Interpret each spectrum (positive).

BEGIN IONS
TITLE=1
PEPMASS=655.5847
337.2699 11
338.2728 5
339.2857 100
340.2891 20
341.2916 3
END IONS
Best ion formula, uncertain: C38H80NaO6+. This scan alone may not settle the call. It comes off at 10.1 min.

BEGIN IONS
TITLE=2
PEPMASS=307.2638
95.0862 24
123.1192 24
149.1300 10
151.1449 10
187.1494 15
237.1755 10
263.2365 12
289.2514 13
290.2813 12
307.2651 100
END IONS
Best ion formula, uncertain: C20H35O2+. It comes off at 10.1 min.

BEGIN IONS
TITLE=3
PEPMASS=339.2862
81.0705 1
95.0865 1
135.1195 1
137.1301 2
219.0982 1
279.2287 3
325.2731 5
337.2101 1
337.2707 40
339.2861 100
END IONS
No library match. Candidate ion formulas, none certain: C19H40NaO3+ (57% of fragment height). It comes off at 10.2 min.

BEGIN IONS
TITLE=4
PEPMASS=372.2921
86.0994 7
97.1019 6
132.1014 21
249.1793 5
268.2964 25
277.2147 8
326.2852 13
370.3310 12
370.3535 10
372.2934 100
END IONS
The ion is C21H42NO2S+. This scan alone may not settle the call. It comes off at 10.2 min.

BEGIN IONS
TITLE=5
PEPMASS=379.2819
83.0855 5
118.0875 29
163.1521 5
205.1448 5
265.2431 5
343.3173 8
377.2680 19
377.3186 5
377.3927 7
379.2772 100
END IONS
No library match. No confident formula. By mass alone: 83.0855 C6H11+. It comes off at 10.2 min.

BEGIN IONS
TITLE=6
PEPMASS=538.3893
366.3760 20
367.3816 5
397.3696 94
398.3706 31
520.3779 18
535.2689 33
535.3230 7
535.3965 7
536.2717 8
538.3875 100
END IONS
Likely formula C27H56NO7P ([M+H]+, ion C27H57NO7P+). Likely class: Glycerophospholipids. Confidence 0.96. It comes off at 10.2 min.
Peak formulas, by exact mass: 397.3696 = C25H49O3+; 520.3779 = C27H55NO6P+ loss of H2O; 538.3875 = precursor

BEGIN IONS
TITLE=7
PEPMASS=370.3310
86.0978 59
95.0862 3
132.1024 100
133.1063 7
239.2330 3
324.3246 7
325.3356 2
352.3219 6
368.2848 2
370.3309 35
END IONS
The ion is C22H44NO3+. This scan alone may not settle the call. Confidence 0.98. It comes off at 10.2 min.
Peak formulas, by exact mass: 132.1024 = C6H14NO2+; 352.3219 = C22H42NO2+ loss of H2O; 370.3309 = precursor

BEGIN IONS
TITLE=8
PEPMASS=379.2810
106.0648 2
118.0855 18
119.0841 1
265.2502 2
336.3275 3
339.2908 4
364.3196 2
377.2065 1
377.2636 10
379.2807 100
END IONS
Best ion formula, uncertain: C21H40NaO4+. This ion alone may not settle the call. It comes off at 10.2 min.

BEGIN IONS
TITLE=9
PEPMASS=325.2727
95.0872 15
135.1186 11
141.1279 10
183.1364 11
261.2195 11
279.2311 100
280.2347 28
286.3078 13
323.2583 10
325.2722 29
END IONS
The ion is C20H37O3+. This scan alone may not settle the call. Confidence 0.94. It comes off at 10.2 min.
Peak formulas, by exact mass: 141.1279 = C9H17O+; 279.2311 = C18H31O2+ loss of C2H6O; 325.2722 = precursor

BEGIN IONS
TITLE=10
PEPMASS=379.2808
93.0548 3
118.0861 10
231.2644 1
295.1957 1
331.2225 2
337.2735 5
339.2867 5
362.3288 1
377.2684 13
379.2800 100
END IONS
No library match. No confident formula. By mass alone: 118.0861 C5H12NO2+, 93.0548 C3H9O3+. It comes off at 10.3 min.

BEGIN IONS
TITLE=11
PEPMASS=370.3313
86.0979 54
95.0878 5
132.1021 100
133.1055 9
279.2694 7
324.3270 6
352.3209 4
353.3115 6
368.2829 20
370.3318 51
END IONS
The ion is C22H44NO3+. This scan alone may not settle the call. Confidence 0.98. It comes off at 10.3 min.
Peak formulas, by exact mass: 132.1021 = C6H14NO2+; 279.2694 = C19H35O+ loss of C3H9NO2; 324.3270 = C21H42NO+ loss of CH2O2; 352.3209 = C22H42NO2+ loss of H2O; 370.3318 = precursor

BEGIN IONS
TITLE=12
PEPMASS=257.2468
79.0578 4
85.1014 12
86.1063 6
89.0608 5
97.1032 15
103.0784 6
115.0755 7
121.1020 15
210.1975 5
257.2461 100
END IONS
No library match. No confident formula. By mass alone: 85.1014 C6H13+. It comes off at 10.3 min.

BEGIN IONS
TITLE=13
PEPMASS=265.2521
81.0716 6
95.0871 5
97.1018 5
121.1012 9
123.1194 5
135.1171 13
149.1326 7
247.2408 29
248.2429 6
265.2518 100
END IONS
The ion is C18H33O+. This scan alone may not settle the call. It comes off at 10.3 min.

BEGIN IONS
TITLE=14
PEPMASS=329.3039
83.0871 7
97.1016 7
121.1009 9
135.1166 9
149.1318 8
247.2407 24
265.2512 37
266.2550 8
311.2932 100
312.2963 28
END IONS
The ion is C20H41O3+. This scan alone may not settle the call. It comes off at 10.3 min.

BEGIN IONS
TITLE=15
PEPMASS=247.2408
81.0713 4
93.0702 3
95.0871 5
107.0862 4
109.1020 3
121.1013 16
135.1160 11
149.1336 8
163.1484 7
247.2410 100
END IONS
Best ion formula, uncertain: C18H31+. This scan alone may not settle the call. Confidence 0.89. It comes off at 10.3 min.
Peak formulas, by exact mass: 93.0702 = C7H9+; 107.0862 = C8H11+; 109.1020 = C8H13+; 121.1013 = C9H13+; 149.1336 = C11H17+ loss of C7H14; 163.1484 = C12H19+ loss of C6H12; 247.2410 = precursor

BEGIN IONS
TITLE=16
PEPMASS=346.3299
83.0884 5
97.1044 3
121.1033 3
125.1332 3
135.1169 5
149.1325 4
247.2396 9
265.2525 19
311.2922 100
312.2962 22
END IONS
Best ion formula, uncertain: C20H44NO3+. This ion alone may not settle the call. It comes off at 10.3 min.

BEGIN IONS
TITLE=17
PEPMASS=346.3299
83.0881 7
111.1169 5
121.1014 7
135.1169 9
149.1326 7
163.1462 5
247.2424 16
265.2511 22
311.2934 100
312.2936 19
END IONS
Likely formula C20H40O3 ([M+NH4]+, ion C20H44NO3+). Likely class: Fatty Acyls. Confidence 0.98. It comes off at 10.3 min.
Peak formulas, by exact mass: 111.1169 = C8H15+; 121.1014 = C9H13+; 135.1169 = C10H15+; 149.1326 = C11H17+; 247.2424 = C18H31+ loss of C2H13NO3; 311.2934 = C20H39O2+ loss of H2O + NH3
Candidates for C20H40O3 [M+NH4]+, with the chance of each: 13% ethyl 12-hydroxyoctadecanoate, CCCCCCC(O)CCCCCCCCCCC(=O)OCC; 10% ethyl 9-hydroxyoctadecanoate, CCCCCCCCCC(O)CCCCCCCC(=O)OCC; 6% ethyl 7-hydroxyoctadecanoate, CCCCCCCCCCCC(O)CCCCCC(=O)OCC; 4% CCCCCCCCCCC(O)CCCCCCC(=O)OCC (in silico); 4% ethyl 10-hydroxyoctadecanoate, CCCCCCCCC(O)CCCCCCCCC(=O)OCC; 63% something else

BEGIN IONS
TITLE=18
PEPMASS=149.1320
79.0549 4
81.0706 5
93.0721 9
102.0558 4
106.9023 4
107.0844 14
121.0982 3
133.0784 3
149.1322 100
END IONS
The ion is C11H17+. May be an in-source fragment. It comes off at 10.4 min.

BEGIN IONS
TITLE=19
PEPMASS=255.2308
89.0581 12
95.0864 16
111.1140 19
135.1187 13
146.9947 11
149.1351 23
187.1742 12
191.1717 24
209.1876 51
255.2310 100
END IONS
Best ion formula, uncertain: C16H31O2+. Much of the strong signal is not assigned to this ion. It comes off at 10.4 min.

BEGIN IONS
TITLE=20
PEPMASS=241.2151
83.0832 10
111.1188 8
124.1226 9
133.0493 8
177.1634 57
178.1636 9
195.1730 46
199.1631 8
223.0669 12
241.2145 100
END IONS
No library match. No confident formula. Precursor loses C2H6O to 195.1730. It comes off at 10.4 min.

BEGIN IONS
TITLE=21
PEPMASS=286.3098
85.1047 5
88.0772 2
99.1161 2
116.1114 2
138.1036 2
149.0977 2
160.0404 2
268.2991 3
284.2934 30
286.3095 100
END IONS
The ion is C18H40NO+. This scan alone may not settle the call. It comes off at 10.4 min.

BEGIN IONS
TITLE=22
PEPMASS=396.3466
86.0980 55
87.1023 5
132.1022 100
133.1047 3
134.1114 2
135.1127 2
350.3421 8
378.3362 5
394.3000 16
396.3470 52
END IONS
Tentatively the lipid FA 18:1 amide of leucine (C24H45NO3, [M+H]+). This scan alone may not settle the call. Confidence 0.60. It comes off at 10.4 min.
Peak formulas, by exact mass: 132.1022 = C6H14NO2+; 350.3421 = C23H44NO+ loss of CH2O2; 378.3362 = C24H44NO2+ loss of H2O; 396.3470 = precursor

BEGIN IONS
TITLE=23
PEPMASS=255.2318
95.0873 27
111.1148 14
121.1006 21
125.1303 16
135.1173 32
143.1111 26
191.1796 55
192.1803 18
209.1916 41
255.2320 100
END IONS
Best ion formula, uncertain: C16H31O2+. This scan alone may not settle the call. It comes off at 10.4 min.

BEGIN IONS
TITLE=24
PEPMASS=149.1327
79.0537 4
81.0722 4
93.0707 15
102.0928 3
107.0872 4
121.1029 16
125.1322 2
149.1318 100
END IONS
Best ion formula, uncertain: C11H17+. May be an in-source fragment. It comes off at 10.4 min.

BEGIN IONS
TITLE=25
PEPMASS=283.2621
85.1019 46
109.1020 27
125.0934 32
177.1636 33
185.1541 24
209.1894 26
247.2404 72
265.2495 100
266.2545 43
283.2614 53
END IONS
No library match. No confident formula. By mass alone: 109.1020 C8H13+, 85.1019 C6H13+. It comes off at 10.4 min.

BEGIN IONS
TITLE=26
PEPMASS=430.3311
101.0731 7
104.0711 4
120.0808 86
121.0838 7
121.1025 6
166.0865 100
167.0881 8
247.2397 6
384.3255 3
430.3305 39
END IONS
The ion is C27H44NO3+. This scan alone may not settle the call. Confidence 0.96. It comes off at 10.4 min.
Peak formulas, by exact mass: 104.0711 = C4H10NO2+; 120.0808 = C8H10N+; 166.0865 = C9H12NO2+; 430.3305 = precursor

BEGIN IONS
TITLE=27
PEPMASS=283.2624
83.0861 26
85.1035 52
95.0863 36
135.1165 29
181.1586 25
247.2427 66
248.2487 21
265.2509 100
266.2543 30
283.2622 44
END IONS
The ion is C18H35O2+. This scan alone may not settle the call. It comes off at 10.5 min.

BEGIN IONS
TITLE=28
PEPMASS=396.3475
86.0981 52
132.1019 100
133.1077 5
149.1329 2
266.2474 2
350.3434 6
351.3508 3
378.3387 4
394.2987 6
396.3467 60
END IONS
The ion is C24H46NO3+. Likely class: Carboxylic acids and derivatives. This scan alone may not settle the call. Confidence 0.96. It comes off at 10.5 min.
Peak formulas, by exact mass: 132.1019 = C6H14NO2+; 350.3434 = C23H44NO+ loss of CH2O2; 378.3387 = C24H44NO2+ loss of H2O; 396.3467 = precursor

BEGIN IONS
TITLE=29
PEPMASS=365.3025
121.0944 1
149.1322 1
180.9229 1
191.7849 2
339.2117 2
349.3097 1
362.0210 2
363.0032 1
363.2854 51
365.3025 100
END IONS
The ion is C21H42NaO3+. This ion alone may not settle the call. It comes off at 10.5 min.

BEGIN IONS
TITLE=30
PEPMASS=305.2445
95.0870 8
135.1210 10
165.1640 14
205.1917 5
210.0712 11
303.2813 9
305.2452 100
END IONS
The ion is C18H34NaO2+. This ion alone may not settle the call. It comes off at 10.5 min.

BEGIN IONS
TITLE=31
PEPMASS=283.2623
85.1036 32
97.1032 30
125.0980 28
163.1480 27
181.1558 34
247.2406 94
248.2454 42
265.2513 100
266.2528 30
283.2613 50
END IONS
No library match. No confident formula. It comes off at 10.5 min.

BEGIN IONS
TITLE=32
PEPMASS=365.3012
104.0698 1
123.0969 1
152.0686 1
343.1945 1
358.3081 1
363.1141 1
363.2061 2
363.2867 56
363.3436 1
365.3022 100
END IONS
The ion is C21H42NaO3+. This ion alone may not settle the call. It comes off at 10.5 min.

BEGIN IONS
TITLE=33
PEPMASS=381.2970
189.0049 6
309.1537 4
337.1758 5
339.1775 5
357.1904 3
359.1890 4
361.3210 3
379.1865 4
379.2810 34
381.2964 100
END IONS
Best ion formula, uncertain: C21H42NaO4+. This scan alone may not settle the call. It comes off at 10.5 min.

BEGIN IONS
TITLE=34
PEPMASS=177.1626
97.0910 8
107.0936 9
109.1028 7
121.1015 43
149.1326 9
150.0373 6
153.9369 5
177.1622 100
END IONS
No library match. Candidate ion formulas, none certain: C13H21+ (42% of fragment height). Precursor loses C2H4 to 149.1326, C4H8 to 121.1015. By mass alone: 149.1326 C11H17+, 121.1015 C9H13+. It comes off at 10.5 min.

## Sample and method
Organism or sample type: Mus musculus
MS platform: maXis
This injection: material: feces; treatment: high-fat diet; time: 5 months; health: NASH driven HCC, TGFbrko; strain: FVB; antibiotics: none; method: reverse phase C18, ESI positive, maXis Impact HD; extract: ethanol-water (9:1)
Project: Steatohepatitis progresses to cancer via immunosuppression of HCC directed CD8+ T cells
